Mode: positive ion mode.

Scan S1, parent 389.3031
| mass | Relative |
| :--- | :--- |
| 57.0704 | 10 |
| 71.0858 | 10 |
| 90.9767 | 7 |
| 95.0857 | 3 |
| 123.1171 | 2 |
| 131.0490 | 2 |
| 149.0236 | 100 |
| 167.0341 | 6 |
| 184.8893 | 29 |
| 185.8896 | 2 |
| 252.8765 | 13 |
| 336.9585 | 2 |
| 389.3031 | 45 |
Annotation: The ion is C23H42NaO3+. This ion alone may not settle the call. Retention 6.5 min.

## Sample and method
Organism or sample type: Mus musculus
Instrument: Q Exactive
This injection: material: feces; treatment: mono-colonized with Collinsella aerofaciens
Project: Mono-Colonized GF Reporter Mice
Keywords: Germ-free, Mouse
